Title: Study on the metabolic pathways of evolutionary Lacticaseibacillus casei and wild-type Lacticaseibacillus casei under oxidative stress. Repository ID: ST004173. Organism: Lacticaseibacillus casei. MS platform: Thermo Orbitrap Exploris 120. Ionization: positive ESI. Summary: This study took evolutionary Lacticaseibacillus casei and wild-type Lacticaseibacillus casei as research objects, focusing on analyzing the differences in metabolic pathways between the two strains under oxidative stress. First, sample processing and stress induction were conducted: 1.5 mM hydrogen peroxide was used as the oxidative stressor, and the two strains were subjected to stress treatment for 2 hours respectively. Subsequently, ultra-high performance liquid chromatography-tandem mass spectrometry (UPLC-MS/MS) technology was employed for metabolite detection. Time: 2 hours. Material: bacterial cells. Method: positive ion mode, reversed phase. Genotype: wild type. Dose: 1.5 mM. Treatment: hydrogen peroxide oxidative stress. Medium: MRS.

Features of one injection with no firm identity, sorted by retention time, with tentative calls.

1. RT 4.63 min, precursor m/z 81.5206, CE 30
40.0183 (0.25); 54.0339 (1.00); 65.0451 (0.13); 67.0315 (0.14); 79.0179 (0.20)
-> No confident match or formula.

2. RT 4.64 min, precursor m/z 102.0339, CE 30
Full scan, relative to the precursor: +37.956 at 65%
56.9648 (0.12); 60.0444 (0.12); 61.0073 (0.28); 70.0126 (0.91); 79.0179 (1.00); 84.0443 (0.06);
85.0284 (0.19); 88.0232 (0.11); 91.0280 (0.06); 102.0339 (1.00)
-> Unassigned.

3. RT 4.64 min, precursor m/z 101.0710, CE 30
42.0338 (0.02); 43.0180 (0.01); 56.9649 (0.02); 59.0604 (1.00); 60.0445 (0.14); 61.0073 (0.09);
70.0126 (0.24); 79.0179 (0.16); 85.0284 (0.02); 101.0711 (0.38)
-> Neutral losses: C2H2O to 59.0604. By mass alone: 60.0445 C2H6NO+, 59.0604 C2H7N2+. Candidate ion formulas, none certain: C4H9N2O+ 0.22. The spectrum may be mixed.

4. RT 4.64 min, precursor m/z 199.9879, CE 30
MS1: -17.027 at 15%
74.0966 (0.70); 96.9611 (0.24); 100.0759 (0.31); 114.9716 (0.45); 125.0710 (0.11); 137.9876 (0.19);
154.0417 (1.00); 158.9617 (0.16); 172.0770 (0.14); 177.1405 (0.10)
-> Unassigned.

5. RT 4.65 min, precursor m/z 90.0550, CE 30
44.0495 (1.00) "C2H6N+ (CH2O2 lost)"; 56.9434 (0.03); 77.9987 (0.05); 88.0040 (0.04); 90.0549 (0.50) "precursor"
-> Ion C3H8NO2+, likely [M+H]+ of C3H7NO2; structure open. The spectrum may be mixed.
Chance of each structure for C3H7NO2 [M+H]+: 0.27 Alanine, CC(N)C(=O)O; 0.03 Sarcosine, CNCC(=O)O; 0.03 beta-Alanine, NCCC(=O)O; 0.67 something else

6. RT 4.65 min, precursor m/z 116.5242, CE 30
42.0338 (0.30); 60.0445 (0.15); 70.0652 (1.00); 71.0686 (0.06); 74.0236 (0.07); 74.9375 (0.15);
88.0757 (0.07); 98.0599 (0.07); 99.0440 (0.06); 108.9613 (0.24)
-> Unknown. The spectrum may be mixed.

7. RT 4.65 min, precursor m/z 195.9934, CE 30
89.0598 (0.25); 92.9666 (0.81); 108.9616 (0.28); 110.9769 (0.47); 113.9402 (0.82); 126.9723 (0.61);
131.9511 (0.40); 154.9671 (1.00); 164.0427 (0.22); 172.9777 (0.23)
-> Likely inorganic or metal-containing ion.

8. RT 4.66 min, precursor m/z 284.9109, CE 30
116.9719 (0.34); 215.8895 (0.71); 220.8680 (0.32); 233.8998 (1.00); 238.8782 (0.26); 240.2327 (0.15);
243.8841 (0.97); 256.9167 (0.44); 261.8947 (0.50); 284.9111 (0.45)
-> Likely inorganic or metal-containing ion.

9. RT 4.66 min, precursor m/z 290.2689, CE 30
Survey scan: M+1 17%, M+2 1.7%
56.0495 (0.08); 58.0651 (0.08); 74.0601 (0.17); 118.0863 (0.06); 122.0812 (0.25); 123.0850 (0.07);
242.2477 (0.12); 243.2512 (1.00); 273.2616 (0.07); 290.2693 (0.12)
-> Best ion formula, uncertain: C16H36NO3+. Some main peaks are unassigned, so the spectrum may be mixed.

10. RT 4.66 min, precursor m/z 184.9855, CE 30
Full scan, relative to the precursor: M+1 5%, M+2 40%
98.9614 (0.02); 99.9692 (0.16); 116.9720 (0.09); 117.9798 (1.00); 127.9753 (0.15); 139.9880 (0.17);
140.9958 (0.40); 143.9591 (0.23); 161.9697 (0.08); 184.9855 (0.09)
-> Likely inorganic or metal-containing ion.

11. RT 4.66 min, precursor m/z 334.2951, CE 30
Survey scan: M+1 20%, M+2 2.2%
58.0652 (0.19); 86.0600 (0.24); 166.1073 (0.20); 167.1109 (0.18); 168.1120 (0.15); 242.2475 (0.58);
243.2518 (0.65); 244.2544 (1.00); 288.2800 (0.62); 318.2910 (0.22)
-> The ion is C18H40NO4+. This scan alone may not settle the call. Some main peaks are unassigned, so the spectrum may be mixed.

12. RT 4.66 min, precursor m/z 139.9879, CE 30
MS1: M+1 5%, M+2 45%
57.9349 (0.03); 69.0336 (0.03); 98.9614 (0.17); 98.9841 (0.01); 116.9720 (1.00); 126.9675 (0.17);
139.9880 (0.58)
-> Likely inorganic or metal-containing ion.

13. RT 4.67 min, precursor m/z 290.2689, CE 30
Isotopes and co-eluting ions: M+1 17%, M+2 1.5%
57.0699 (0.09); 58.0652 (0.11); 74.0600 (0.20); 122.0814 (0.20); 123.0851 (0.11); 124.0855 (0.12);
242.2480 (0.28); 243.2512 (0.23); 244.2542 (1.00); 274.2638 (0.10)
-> The ion is C16H36NO3+. This scan alone may not settle the call. Some main peaks are unassigned, so the spectrum may be mixed.

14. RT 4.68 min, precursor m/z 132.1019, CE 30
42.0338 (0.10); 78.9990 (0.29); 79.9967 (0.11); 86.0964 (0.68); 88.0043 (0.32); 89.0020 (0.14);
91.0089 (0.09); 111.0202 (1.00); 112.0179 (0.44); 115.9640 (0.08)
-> The ion is C6H14NO2+. Some main peaks are unassigned, so the spectrum may be mixed. The spectrum may be mixed.

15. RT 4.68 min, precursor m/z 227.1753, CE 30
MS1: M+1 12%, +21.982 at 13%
56.0058 (0.01); 83.0856 (0.04); 86.0601 (0.03); 86.0967 (0.07) "C5H12N+"; 100.1121 (1.00) "C6H14N+"; 148.9530 (0.01);
154.0867 (0.02); 181.1340 (0.02); 209.1647 (0.28) "C12H21N2O+ (H2O lost)"; 227.1753 (0.31) "precursor"
-> [M+H]+ of C12H22N2O2; best candidate, uncertain: 1,8-diazacyclotetradecane-2,7-dione, O=C1CCCCC(=O)NCCCCCCN1.
Chance of each structure for C12H22N2O2 [M+H]+: 0.52 1,8-diazacyclotetradecane-2,7-dione, O=C1CCCCC(=O)NCCCCCCN1; 0.48 something else

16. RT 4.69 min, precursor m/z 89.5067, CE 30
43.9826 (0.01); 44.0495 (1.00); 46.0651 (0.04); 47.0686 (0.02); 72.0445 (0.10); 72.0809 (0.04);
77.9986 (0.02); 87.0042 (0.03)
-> Unassigned. The spectrum may be mixed.

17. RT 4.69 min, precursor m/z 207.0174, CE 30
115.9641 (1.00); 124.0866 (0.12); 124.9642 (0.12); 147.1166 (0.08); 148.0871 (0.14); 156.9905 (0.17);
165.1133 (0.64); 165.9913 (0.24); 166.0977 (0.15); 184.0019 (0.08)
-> Unknown.

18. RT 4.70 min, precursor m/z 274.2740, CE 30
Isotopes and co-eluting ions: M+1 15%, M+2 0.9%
88.0755 (0.01) "C4H10NO+"; 106.0866 (0.02) "C4H12NO2+"; 212.2373 (0.17) "C14H30N+ (C2H6O2 lost)"; 256.2629 (0.02) "C16H34NO+ (H2O lost)"; 274.2740 (1.00) "precursor"
-> [M+H]+ of C16H35NO2; a weak lead is Lauryldiethanolamine, CCCCCCCCCCCCN(CCO)CCO or something close to it.
Chance of each structure for C16H35NO2 [M+H]+: 0.69 Lauryldiethanolamine, CCCCCCCCCCCCN(CCO)CCO; 0.31 something else

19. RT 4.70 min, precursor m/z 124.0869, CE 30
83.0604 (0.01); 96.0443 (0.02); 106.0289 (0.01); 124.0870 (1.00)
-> Best ion formula, uncertain: C6H10N3+. This scan alone may not settle the call.

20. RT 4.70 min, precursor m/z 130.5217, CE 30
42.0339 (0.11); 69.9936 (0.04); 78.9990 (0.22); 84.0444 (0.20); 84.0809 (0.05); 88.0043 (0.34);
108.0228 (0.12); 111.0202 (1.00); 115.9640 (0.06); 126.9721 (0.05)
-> No confident match or formula. The spectrum may be mixed.

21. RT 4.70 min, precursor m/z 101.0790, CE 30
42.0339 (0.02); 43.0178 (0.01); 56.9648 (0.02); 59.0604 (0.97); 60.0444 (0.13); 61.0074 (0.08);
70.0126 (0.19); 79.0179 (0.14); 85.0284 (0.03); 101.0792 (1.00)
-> No annotation. The spectrum may be mixed.

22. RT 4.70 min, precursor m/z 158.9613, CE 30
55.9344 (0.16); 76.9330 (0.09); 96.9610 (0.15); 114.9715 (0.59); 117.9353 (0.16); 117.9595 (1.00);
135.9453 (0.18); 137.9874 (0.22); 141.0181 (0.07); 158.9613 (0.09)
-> Likely inorganic or metal-containing ion.

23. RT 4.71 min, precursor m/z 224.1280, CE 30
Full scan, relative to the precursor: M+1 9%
58.0651 (0.10) "C3H8N+"; 93.0699 (0.13) "C7H9+"; 121.0649 (0.15) "C8H9O+"; 137.9640 (0.09); 156.9825 (0.11); 165.0547 (0.50) "C9H9O3+ (C3H9N lost)";
178.9910 (0.10); 182.9618 (0.11); 200.9724 (0.13); 224.1281 (1.00) "precursor"
-> The ion is C12H18NO3+. This scan alone may not settle the call.

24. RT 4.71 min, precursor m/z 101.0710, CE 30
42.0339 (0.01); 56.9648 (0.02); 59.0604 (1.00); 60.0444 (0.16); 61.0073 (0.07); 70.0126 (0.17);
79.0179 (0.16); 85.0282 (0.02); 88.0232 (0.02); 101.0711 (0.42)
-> Neutral losses: C2H2O to 59.0604. Candidate ion formulas, none certain: C4H9N2O+ 0.76. Top candidate: [M+H]+ of C4H8N2O. If C4H9N2O+: peaks explained: 60.0444 C2H6NO+, 59.0604 C2H7N2+. The spectrum may be mixed.

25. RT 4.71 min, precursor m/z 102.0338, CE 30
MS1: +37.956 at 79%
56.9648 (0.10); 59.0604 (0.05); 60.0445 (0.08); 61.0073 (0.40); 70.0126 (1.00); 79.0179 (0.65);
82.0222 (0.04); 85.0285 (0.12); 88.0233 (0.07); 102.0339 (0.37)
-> Not annotated.

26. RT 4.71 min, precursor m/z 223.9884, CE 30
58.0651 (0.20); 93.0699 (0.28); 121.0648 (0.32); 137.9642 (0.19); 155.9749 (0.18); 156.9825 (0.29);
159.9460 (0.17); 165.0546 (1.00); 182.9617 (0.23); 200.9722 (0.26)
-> Likely iron adduct ion: FeC7H8N2O3+. This scan alone may not settle the call. The spectrum may be mixed.

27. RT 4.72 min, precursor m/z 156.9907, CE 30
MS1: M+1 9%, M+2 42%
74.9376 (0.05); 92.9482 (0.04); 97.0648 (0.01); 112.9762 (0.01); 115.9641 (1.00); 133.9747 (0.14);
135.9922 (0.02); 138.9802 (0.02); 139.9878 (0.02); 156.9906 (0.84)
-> Likely inorganic or metal-containing ion.

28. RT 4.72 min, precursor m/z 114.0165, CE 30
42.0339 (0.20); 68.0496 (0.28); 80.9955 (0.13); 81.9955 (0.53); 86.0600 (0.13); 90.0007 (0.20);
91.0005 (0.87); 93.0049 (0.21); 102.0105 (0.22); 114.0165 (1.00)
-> By mass alone: 42.0339 C2H4N+.

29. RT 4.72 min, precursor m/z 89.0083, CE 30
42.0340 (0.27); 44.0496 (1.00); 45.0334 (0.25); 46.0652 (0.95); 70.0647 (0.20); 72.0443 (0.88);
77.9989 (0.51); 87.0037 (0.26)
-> No annotation. The spectrum may be mixed.

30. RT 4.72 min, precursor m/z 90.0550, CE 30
44.0495 (1.00) "C2H6N+ (CH2O2 lost)"; 65.9847 (0.03); 77.9988 (0.05); 85.9966 (0.03); 90.0550 (0.52) "precursor"
-> Ion C3H8NO2+, likely [M+H]+ of C3H7NO2; structure open. The spectrum may be mixed.
Chance of each structure for C3H7NO2 [M+H]+: 0.27 Alanine, CC(N)C(=O)O; 0.03 Sarcosine, CNCC(=O)O; 0.03 beta-Alanine, NCCC(=O)O; 0.67 something else

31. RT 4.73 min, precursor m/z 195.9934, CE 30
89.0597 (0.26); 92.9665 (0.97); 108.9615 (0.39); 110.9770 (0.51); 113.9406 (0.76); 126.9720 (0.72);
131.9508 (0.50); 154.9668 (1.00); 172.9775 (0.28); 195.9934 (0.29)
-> Likely inorganic or metal-containing ion.

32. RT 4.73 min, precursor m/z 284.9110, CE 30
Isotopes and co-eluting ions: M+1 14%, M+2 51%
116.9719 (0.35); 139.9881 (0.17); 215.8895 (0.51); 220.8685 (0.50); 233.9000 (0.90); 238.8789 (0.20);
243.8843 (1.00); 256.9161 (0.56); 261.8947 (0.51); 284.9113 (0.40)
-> Likely inorganic or metal-containing ion.

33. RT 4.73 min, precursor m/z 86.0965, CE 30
44.0494 (0.09) "C2H6N+ (C3H6 lost)"; 58.0650 (0.03) "C3H8N+ (C2H4 lost)"; 69.0334 (0.03); 69.0699 (0.11) "C5H9+ (NH3 lost)"; 86.0964 (1.00) "precursor"
-> Ion C5H12N+, likely [M+H]+ of C5H11N; structure open.

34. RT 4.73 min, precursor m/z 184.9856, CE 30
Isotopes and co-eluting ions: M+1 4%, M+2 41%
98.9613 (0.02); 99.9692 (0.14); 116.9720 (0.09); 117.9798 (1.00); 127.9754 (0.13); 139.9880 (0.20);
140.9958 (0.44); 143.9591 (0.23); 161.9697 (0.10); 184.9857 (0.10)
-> Likely inorganic or metal-containing ion.
